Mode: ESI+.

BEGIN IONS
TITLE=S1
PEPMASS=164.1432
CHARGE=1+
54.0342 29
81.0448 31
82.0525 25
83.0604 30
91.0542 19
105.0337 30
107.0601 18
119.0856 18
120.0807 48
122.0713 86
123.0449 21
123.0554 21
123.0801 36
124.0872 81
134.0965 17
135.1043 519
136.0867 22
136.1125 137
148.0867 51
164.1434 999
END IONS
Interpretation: Best ion formula, uncertain: C11H18N+. Eluted at 9.5 min.
Peak formulas, by exact mass: 54.0342 = C3H4N+ (loss of C8H14) | 120.0807 = C8H10N+ (loss of C3H8) | 135.1043 = C9H13N+• | 136.1125 = C9H14N+ (loss of C2H4) | 164.1434 = C11H18N+ (precursor)
Possible structures for C11H17N [M+H]+ (probability): N,N-diethyl-3-methylaniline, CCN(CC)c1cccc(C)c1, p=0.09 | N,2-diethyl-6-methylaniline, CCNc1c(C)cccc1CC, p=0.03 | other, p=0.88

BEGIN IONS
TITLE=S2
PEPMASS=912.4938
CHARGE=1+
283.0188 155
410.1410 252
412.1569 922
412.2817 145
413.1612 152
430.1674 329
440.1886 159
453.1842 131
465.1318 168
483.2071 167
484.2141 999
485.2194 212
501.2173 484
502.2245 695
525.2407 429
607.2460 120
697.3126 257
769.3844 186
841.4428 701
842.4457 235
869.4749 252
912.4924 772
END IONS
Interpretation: No confident formula. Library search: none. Eluted at 9.2 min.

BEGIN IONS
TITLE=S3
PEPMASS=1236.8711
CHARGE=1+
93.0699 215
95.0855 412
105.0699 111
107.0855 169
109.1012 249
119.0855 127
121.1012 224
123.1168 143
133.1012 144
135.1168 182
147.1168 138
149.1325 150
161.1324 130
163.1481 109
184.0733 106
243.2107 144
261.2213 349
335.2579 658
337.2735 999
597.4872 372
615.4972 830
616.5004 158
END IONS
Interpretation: By mass alone: 163.1481 C12H19+, 161.1324 C12H17+, 149.1325 C11H17+, 147.1168 C11H15+, 135.1168 C10H15+, 133.1012 C10H13+, 123.1168 C9H15+, 121.1012 C9H13+, 119.0855 C9H11+, 109.1012 C8H13+, 107.0855 C8H11+, 105.0699 C8H9+, 95.0855 C7H11+, 93.0699 C7H9+. No confident formula. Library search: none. Eluted at 9.1 min.

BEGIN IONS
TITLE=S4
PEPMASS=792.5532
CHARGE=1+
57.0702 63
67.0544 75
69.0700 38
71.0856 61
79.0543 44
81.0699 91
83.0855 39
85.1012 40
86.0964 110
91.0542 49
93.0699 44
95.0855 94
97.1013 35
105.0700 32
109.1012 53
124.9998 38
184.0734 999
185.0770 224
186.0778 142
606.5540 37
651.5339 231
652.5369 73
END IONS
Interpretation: Best ion formula, uncertain: C45H79NO8P+. Class: Glycerophospholipids. Eluted at 9.2 min.
Peak formulas, by exact mass: 57.0702 = C4H9+ | 67.0544 = C5H7+ | 71.0856 = C5H11+ | 79.0543 = C6H7+ | 81.0699 = C6H9+ | 86.0964 = C5H12N+ | 91.0542 = C7H7+ | 93.0699 = C7H9+ | 95.0855 = C7H11+ | 109.1012 = C8H13+ | 184.0734 = C5H15NO4P+ | 651.5339 = C43H71O4+ (loss of C2H8NO4P)

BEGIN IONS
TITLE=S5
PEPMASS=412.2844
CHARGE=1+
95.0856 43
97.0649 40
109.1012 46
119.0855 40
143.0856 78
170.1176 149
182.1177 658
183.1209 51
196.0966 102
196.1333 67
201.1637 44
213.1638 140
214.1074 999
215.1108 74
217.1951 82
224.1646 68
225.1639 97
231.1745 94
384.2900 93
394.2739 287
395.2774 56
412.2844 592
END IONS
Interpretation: The ion is C26H38NO3+. Class: Prenol lipids. Eluted at 9.3 min.
Peak formulas, by exact mass: 95.0856 = C7H11+ | 97.0649 = C6H9O+ | 109.1012 = C8H13+ | 143.0856 = C11H11+ | 170.1176 = C9H16NO2+ | 182.1177 = C10H16NO2+ | 196.0966 = C10H14NO3+ | 196.1333 = C11H18NO2+ | 201.1637 = C15H21+ | 213.1638 = C16H21+ (loss of C10H17NO3) | 217.1951 = C16H25+ (loss of C10H13NO3) | 224.1646 = C13H22NO2+ (loss of C13H16O) | 225.1639 = C17H21+ (loss of C9H17NO3) | 231.1745 = C16H23O+ (loss of C10H15NO2) | 384.2900 = C25H38NO2+ (loss of CO) | 394.2739 = C26H36NO2+ (loss of H2O) | 412.2844 = C26H38NO3+ (precursor)

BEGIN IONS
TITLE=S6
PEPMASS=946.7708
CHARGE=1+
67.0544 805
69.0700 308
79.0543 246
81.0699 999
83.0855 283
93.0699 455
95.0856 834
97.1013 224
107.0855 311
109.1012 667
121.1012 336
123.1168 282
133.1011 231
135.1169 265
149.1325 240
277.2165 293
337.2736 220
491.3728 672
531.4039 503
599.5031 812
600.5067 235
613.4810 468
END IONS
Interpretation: Best ion formula, uncertain: C57H104NO9+. Eluted at 9.3 min.
Peak formulas, by exact mass: 67.0544 = C5H7+ | 69.0700 = C5H9+ | 79.0543 = C6H7+ | 81.0699 = C6H9+ | 83.0855 = C6H11+ | 93.0699 = C7H9+ | 95.0856 = C7H11+ | 97.1013 = C7H13+ | 107.0855 = C8H11+ | 109.1012 = C8H13+ | 121.1012 = C9H13+ | 123.1168 = C9H15+ | 133.1011 = C10H13+ | 135.1169 = C10H15+ | 149.1325 = C11H17+ | 277.2165 = C18H29O2+ | 337.2736 = C21H37O3+ | 491.3728 = C30H51O5+ | 531.4039 = C33H55O5+ | 599.5031 = C39H67O4+ | 613.4810 = C39H65O5+

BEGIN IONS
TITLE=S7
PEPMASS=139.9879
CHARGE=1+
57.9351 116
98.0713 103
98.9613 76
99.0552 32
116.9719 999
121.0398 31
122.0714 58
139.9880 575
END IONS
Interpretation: No confident formula. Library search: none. Eluted at 9.3 min.

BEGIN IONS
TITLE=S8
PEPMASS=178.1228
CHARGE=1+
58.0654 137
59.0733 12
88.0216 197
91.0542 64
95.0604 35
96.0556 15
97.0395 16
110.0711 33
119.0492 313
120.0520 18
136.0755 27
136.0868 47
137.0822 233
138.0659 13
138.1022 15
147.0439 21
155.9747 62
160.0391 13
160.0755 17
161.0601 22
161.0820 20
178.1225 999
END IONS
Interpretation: Likely formula C11H16NO ([M]+, ion C11H16NO+). Eluted at 9.5 min.

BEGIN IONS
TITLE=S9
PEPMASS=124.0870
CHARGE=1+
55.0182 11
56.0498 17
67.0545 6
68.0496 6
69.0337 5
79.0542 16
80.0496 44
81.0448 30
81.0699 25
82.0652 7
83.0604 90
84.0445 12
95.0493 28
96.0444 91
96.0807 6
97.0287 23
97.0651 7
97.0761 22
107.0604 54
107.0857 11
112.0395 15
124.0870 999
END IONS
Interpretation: The ion is C6H10N3+. Class: Diazines. Eluted at 9.3 min.
Peak formulas, by exact mass: 56.0498 = C3H6N+ (loss of C3H4N2) | 67.0545 = C5H7+ (loss of CH3N3) | 68.0496 = C4H6N+ (loss of C2H4N2) | 80.0496 = C5H6N+ (loss of CH4N2) | 81.0448 = C4H5N2+ (loss of C2H5N) | 82.0652 = C5H8N+ (loss of CH2N2) | 83.0604 = C4H7N2+ (loss of C2H3N) | 97.0761 = C5H9N2+ (loss of HCN) | 107.0604 = C6H7N2+ (loss of NH3) | 124.0870 = C6H10N3+ (precursor)

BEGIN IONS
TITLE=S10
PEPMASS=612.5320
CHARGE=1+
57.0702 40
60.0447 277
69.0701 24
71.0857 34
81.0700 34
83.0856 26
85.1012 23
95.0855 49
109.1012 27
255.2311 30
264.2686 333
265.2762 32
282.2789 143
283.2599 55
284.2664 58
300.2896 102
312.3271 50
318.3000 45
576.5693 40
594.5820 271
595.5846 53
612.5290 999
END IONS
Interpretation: By mass alone: 109.1012 C8H13+, 95.0855 C7H11+, 85.1012 C6H13+, 83.0856 C6H11+, 81.0700 C6H9+, 71.0857 C5H11+, 69.0701 C5H9+, 60.0447 C2H6NO+, 57.0702 C4H9+. No confident formula. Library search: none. Eluted at 9.4 min.

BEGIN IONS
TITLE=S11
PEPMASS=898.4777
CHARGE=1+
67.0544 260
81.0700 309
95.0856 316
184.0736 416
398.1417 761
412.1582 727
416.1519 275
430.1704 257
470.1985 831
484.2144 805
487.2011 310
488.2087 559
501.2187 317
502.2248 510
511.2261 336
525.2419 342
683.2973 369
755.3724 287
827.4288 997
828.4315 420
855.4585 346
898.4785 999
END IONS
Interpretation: By mass alone: 95.0856 C7H11+, 81.0700 C6H9+, 67.0544 C5H7+. No confident formula. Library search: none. Eluted at 9.4 min.

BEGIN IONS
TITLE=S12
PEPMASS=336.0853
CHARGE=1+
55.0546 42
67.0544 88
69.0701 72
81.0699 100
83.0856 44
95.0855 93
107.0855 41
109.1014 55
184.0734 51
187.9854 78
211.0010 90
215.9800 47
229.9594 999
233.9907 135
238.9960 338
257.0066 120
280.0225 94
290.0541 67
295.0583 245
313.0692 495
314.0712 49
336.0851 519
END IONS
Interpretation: By mass alone: 109.1014 C8H13+, 95.0855 C7H11+, 81.0699 C6H9+, 69.0701 C5H9+, 67.0544 C5H7+. No confident formula. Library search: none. Eluted at 9.5 min.

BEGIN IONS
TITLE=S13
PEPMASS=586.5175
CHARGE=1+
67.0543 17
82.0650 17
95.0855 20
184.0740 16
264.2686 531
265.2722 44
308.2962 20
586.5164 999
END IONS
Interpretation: Likely formula C36H69NO3 ([M+Na]+, ion C36H69NNaO3+). Class: Fatty Acyls. Another ion of the same compound would help confirm this. Eluted at 9.3 min.
Peak formulas, by exact mass: 264.2686 = C18H34N+ | 586.5164 = C36H69NNaO3+ (precursor)

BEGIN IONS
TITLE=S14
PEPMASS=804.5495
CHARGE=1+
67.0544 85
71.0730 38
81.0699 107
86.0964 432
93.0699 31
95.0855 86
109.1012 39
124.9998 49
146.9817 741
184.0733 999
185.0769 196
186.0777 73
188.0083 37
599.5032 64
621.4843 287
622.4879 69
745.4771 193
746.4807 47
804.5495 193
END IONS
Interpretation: Best ion formula, uncertain: C44H80NNaO8P+. Class: Glycerophospholipids. Eluted at 9.2 min.
Peak formulas, by exact mass: 67.0544 = C5H7+ | 81.0699 = C6H9+ | 86.0964 = C5H12N+ | 95.0855 = C7H11+ | 146.9817 = C2H5NaO4P+ | 745.4771 = C41H71NaO8P+ (loss of C3H9N) | 804.5495 = C44H80NNaO8P+ (precursor)

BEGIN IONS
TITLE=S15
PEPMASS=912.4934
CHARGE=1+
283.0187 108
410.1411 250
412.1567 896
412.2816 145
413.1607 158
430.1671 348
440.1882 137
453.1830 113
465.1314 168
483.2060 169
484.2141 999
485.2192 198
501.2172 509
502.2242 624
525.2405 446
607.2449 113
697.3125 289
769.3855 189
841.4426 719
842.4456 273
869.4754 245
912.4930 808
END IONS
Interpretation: No confident formula. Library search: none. Eluted at 9.4 min.

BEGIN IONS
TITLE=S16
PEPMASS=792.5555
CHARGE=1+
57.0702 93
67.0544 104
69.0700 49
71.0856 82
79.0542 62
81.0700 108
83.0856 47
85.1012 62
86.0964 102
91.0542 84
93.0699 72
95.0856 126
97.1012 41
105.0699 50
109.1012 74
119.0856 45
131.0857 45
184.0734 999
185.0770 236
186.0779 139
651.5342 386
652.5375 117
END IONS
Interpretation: Best ion formula, uncertain: C45H79NO8P+. Class: Glycerophospholipids. Eluted at 9.4 min.
Peak formulas, by exact mass: 57.0702 = C4H9+ | 67.0544 = C5H7+ | 69.0700 = C5H9+ | 71.0856 = C5H11+ | 79.0542 = C6H7+ | 81.0700 = C6H9+ | 83.0856 = C6H11+ | 85.1012 = C6H13+ | 86.0964 = C5H12N+ | 91.0542 = C7H7+ | 93.0699 = C7H9+ | 95.0856 = C7H11+ | 97.1012 = C7H13+ | 105.0699 = C8H9+ | 109.1012 = C8H13+ | 119.0856 = C9H11+ | 131.0857 = C10H11+ | 184.0734 = C5H15NO4P+ | 651.5342 = C43H71O4+ (loss of C2H8NO4P)

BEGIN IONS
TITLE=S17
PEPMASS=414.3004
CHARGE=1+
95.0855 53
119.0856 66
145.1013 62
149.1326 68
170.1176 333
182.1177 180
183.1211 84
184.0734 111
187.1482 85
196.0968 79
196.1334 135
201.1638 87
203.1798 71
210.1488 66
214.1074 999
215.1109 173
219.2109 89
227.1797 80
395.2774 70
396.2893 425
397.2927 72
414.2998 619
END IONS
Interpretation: Likely formula C26H39NO3 ([M+H]+, ion C26H40NO3+). Eluted at 9.2 min.

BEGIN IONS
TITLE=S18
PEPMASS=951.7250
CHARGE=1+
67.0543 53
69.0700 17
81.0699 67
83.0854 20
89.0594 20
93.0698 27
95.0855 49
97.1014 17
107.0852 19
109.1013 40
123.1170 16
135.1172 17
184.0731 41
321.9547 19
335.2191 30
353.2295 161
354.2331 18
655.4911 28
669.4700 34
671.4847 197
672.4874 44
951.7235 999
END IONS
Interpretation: Best ion formula, uncertain: C57H100NaO9+. Eluted at 9.2 min.
Peak formulas, by exact mass: 67.0543 = C5H7+ | 69.0700 = C5H9+ | 81.0699 = C6H9+ | 83.0854 = C6H11+ | 93.0698 = C7H9+ | 95.0855 = C7H11+ | 97.1014 = C7H13+ | 107.0852 = C8H11+ | 109.1013 = C8H13+ | 123.1170 = C9H15+ | 135.1172 = C10H15+ | 184.0731 = C9H12O4+• | 335.2191 = C18H32NaO4+ | 353.2295 = C18H34NaO5+ | 669.4700 = C39H66NaO7+ | 671.4847 = C39H68NaO7+ | 951.7235 = C57H100NaO9+ (precursor)

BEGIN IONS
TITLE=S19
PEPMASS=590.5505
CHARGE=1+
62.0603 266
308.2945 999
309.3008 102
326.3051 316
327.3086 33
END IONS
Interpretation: Likely formula C38H71NO3 ([M+H]+, ion C38H72NO3+). Eluted at 9.5 min.
Peak formulas, by exact mass: 62.0603 = C2H8NO+ | 308.2945 = C20H38NO+ | 326.3051 = C20H40NO2+

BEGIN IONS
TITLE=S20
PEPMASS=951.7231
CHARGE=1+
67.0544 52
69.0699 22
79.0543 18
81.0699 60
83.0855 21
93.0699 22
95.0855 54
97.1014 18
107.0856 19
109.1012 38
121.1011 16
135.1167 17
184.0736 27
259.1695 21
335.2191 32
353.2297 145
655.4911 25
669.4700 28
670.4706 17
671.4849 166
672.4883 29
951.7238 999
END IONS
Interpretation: Best ion formula, uncertain: C57H100NaO9+. Eluted at 9.4 min.
Peak formulas, by exact mass: 67.0544 = C5H7+ | 69.0699 = C5H9+ | 79.0543 = C6H7+ | 81.0699 = C6H9+ | 83.0855 = C6H11+ | 93.0699 = C7H9+ | 95.0855 = C7H11+ | 97.1014 = C7H13+ | 107.0856 = C8H11+ | 109.1012 = C8H13+ | 121.1011 = C9H13+ | 135.1167 = C10H15+ | 184.0736 = C9H12O4+• | 259.1695 = C17H23O2+ | 335.2191 = C18H32NaO4+ | 353.2297 = C18H34NaO5+ | 669.4700 = C39H66NaO7+ | 671.4849 = C39H68NaO7+ | 951.7238 = C57H100NaO9+ (precursor)

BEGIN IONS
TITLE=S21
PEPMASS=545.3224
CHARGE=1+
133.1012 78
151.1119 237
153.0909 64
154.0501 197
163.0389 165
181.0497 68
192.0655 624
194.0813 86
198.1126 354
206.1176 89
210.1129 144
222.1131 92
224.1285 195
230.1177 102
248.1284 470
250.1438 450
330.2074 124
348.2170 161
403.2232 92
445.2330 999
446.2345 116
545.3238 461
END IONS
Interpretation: Candidate ion formulas, none certain: C30H45N2O7+ 0.77. Assuming C30H45N2O7+: peaks explained: 445.2330 C24H33N2O6+, 403.2232 C22H31N2O5+, 348.2170 C20H30NO4+, 330.2074 C20H28NO3+, 250.1438 C14H20NO3+, 248.1284 C14H18NO3+, 230.1177 C14H16NO2+, 224.1285 C12H18NO3+, 222.1131 C12H16NO3+, 210.1129 C11H16NO3+, 206.1176 C12H16NO2+, 198.1126 C10H16NO3+, 194.0813 C10H12NO3+, 192.0655 C10H10NO3+, 181.0497 C9H9O4+, 163.0389 C9H7O3+, 154.0501 C7H8NO3+, 153.0909 C9H13O2+, 151.1119 C10H15O+, 133.1012 C10H13+. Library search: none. Eluted at 9.4 min.

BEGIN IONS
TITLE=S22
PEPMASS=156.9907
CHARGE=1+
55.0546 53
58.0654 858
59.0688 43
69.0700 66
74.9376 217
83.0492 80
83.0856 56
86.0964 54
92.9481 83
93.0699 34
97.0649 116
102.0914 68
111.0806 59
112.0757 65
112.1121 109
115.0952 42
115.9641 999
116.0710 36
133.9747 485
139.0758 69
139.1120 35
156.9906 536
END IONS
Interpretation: No confident formula. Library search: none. Eluted at 9.3 min.

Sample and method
MS platform: Q Exactive
Material: altertoxin II
Extract: ethyl acetate
Run type: standard
Method: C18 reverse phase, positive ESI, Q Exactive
Project: Chemical and Genetic Fungal Diversity
